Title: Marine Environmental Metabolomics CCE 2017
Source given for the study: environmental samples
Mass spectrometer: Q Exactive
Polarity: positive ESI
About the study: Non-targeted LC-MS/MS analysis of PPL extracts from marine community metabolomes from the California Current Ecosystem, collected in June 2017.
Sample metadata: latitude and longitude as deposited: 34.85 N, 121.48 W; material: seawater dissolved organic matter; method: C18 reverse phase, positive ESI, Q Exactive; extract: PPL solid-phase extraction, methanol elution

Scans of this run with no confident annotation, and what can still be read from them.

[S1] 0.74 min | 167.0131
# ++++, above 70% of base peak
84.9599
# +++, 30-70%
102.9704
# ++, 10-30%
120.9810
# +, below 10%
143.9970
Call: Likely inorganic or metal-containing ion.

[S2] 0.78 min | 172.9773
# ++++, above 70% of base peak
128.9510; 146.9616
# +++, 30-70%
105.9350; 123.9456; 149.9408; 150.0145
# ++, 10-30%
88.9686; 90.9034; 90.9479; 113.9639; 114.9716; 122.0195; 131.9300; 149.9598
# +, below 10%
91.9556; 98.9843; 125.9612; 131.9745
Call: Likely inorganic or metal-containing ion.

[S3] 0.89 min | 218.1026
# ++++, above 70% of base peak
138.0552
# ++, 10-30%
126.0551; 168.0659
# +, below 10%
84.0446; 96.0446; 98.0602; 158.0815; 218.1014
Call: By mass alone: 126.0551 C6H8NO2+, 98.0602 C5H8NO+, 96.0446 C5H6NO+, 84.0446 C4H6NO+. No confident formula. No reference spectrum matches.

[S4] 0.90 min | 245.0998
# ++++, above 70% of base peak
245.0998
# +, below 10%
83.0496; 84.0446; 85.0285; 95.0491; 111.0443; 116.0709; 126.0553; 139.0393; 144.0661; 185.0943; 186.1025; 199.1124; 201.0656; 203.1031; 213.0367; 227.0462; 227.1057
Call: By mass alone: 126.0553 C6H8NO2+, 116.0709 C5H10NO2+, 95.0491 C6H7O+, 84.0446 C4H6NO+, 83.0496 C5H7O+. No confident formula. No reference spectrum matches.

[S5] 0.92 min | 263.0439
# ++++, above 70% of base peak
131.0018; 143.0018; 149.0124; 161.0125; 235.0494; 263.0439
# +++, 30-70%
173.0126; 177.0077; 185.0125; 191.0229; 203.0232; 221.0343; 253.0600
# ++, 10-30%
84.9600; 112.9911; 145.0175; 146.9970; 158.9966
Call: Likely metal adduct ion.

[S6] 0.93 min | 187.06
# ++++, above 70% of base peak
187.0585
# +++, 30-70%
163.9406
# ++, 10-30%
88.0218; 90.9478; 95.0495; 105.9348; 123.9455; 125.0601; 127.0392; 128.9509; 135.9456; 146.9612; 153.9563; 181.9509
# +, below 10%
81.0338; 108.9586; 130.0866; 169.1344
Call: By mass alone: 127.0392 C6H7O3+, 125.0601 C7H9O2+, 95.0495 C6H7O+, 81.0338 C5H5O+. No confident formula. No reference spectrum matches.

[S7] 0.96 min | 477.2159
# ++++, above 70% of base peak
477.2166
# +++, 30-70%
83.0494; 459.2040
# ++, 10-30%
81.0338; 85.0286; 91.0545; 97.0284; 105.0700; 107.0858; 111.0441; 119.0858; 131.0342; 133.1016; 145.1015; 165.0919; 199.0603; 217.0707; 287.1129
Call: By mass alone: 165.0919 C10H13O2+, 131.0342 C5H7O4+, 119.0858 C9H11+, 111.0441 C6H7O2+, 107.0858 C8H11+, 105.0700 C8H9+, 97.0284 C5H5O2+, 91.0545 C7H7+, 85.0286 C4H5O2+, 83.0494 C5H7O+, 81.0338 C5H5O+. No confident formula. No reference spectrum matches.

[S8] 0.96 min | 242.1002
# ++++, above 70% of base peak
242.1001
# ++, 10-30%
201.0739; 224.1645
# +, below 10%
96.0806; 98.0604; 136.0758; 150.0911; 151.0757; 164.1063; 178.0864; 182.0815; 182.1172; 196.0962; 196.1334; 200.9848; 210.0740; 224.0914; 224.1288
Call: By mass alone: 98.0604 C5H8NO+, 96.0806 C6H10N+. No confident formula. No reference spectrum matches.

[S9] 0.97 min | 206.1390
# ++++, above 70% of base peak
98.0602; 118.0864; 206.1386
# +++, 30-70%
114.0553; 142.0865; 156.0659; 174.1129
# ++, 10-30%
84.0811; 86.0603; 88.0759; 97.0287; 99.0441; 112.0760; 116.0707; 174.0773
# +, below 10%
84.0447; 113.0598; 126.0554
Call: By mass alone: 174.1129 C8H16NO3+, 118.0864 C5H12NO2+, 116.0707 C5H10NO2+, 88.0759 C4H10NO+, 86.0603 C4H8NO+, 84.0811 C5H10N+. No confident formula. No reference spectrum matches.

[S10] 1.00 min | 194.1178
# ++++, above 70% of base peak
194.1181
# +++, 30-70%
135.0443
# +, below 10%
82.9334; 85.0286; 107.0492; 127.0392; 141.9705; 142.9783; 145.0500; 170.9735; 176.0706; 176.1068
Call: By mass alone: 107.0492 C7H7O+. No confident formula. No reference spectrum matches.

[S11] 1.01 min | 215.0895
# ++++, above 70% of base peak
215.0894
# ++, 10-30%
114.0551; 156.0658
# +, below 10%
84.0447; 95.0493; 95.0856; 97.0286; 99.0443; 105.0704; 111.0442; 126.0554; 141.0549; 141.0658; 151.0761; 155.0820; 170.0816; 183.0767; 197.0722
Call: By mass alone: 170.0816 C8H12NO3+, 156.0658 C7H10NO3+, 155.0820 C7H11N2O2+, 141.0658 C6H9N2O2+, 141.0549 C7H9O3+, 111.0442 C6H7O2+, 105.0704 C8H9+, 84.0447 C4H6NO+. No confident formula. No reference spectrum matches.

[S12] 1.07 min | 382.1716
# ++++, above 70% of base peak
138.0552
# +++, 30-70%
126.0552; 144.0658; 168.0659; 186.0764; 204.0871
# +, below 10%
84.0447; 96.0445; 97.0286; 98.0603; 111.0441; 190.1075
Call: By mass alone: 168.0659 C8H10NO3+, 144.0658 C6H10NO3+, 138.0552 C7H8NO2+, 126.0552 C6H8NO2+, 98.0603 C5H8NO+, 96.0445 C5H6NO+, 84.0447 C4H6NO+. No confident formula. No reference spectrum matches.

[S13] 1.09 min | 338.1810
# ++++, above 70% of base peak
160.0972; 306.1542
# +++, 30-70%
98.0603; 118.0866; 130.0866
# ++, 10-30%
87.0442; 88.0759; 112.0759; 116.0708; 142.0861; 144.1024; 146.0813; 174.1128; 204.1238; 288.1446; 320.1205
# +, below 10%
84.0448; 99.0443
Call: By mass alone: 174.1128 C8H16NO3+, 160.0972 C7H14NO3+, 146.0813 C6H12NO3+, 144.1024 C7H14NO2+, 130.0866 C6H12NO2+, 118.0866 C5H12NO2+, 116.0708 C5H10NO2+, 112.0759 C6H10NO+, 99.0443 C5H7O2+, 98.0603 C5H8NO+, 88.0759 C4H10NO+, 87.0442 C4H7O2+, 84.0448 C4H6NO+. No confident formula. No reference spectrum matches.

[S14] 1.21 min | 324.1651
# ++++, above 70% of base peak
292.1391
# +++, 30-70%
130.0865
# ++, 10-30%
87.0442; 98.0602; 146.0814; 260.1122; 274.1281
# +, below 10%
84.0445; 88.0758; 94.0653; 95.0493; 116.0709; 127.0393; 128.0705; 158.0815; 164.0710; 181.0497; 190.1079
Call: By mass alone: 158.0815 C7H12NO3+, 146.0814 C6H12NO3+, 130.0865 C6H12NO2+, 116.0709 C5H10NO2+, 98.0602 C5H8NO+, 95.0493 C6H7O+, 94.0653 C6H8N+, 88.0758 C4H10NO+, 87.0442 C4H7O2+, 84.0445 C4H6NO+. No confident formula. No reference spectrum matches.

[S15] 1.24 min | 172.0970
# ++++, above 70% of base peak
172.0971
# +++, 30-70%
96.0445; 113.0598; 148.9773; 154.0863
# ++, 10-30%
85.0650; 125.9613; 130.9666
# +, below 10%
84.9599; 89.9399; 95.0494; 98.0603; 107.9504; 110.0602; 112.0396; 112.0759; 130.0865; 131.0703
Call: By mass alone: 154.0863 C8H12NO2+, 131.0703 C6H11O3+, 130.0865 C6H12NO2+, 113.0598 C6H9O2+, 112.0759 C6H10NO+, 112.0396 C5H6NO2+, 110.0602 C6H8NO+, 98.0603 C5H8NO+, 96.0445 C5H6NO+, 95.0494 C6H7O+, 85.0650 C5H9O+. No confident formula. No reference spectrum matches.

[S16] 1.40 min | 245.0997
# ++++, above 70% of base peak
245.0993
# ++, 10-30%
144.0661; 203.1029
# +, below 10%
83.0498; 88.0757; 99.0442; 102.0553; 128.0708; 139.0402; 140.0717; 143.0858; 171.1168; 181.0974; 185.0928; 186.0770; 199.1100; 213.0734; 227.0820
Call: By mass alone: 143.0858 C11H11+, 128.0708 C6H10NO2+, 102.0553 C4H8NO2+, 88.0757 C4H10NO+, 83.0498 C5H7O+. No confident formula. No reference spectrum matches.

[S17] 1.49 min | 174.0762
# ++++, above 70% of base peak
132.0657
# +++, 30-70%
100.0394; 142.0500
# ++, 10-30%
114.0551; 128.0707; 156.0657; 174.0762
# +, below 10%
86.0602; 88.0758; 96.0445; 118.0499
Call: By mass alone: 156.0657 C7H10NO3+, 142.0500 C6H8NO3+, 132.0657 C5H10NO3+, 128.0707 C6H10NO2+, 114.0551 C5H8NO2+, 100.0394 C4H6NO2+, 96.0445 C5H6NO+, 86.0602 C4H8NO+. No confident formula. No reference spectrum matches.

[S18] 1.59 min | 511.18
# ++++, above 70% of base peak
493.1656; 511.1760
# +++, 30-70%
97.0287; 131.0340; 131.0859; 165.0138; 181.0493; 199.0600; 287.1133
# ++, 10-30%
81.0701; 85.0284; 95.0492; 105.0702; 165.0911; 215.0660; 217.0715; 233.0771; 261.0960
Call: By mass alone: 131.0859 C10H11+, 131.0340 C5H7O4+, 105.0702 C8H9+, 97.0287 C5H5O2+, 95.0492 C6H7O+, 85.0284 C4H5O2+, 81.0701 C6H9+. No confident formula. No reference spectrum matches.

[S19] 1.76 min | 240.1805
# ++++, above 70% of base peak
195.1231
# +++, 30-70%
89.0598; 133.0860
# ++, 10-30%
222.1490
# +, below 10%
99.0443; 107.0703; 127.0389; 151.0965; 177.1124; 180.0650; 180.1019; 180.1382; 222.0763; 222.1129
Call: By mass alone: 107.0703 C4H11O3+. No confident formula. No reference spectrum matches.

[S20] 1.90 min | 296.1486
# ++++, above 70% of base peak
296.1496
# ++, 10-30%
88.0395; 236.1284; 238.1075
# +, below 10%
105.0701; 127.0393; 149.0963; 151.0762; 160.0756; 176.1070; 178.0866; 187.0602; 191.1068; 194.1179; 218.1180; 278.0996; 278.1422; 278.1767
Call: By mass alone: 151.0762 C9H11O2+, 149.0963 C10H13O+, 127.0393 C6H7O3+, 105.0701 C8H9+, 88.0395 C3H6NO2+. No confident formula. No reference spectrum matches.

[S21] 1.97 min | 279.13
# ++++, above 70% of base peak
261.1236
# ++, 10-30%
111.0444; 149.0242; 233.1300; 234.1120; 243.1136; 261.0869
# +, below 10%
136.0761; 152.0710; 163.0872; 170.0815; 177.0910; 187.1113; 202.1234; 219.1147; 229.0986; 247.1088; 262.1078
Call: By mass alone: 170.0815 C8H12NO3+, 152.0710 C8H10NO2+, 136.0761 C8H10NO+, 111.0444 C6H7O2+. No confident formula. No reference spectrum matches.

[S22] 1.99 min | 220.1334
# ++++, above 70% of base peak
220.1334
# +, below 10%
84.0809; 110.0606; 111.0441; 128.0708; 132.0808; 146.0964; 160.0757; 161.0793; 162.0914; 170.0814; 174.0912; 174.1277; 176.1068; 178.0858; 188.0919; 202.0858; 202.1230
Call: By mass alone: 174.1277 C12H16N+, 146.0964 C10H12N+, 132.0808 C9H10N+, 128.0708 C6H10NO2+, 111.0441 C6H7O2+, 110.0606 C6H8NO+, 84.0809 C5H10N+. No confident formula. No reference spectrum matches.

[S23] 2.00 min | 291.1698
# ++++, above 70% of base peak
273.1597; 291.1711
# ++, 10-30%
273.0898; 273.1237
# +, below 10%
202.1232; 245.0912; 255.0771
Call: No confident formula. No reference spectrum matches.

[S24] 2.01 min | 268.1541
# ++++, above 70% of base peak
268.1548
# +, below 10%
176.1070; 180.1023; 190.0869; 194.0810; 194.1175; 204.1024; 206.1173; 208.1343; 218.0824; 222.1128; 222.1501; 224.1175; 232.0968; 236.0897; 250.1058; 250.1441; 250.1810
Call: No confident formula. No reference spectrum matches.

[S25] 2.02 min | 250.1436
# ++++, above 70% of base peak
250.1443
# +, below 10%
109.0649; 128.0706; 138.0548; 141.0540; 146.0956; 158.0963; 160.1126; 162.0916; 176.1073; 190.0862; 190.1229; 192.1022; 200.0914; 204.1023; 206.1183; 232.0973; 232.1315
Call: By mass alone: 160.1126 C11H14N+, 158.0963 C11H12N+, 128.0706 C6H10NO2+, 109.0649 C7H9O+. No confident formula. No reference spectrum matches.
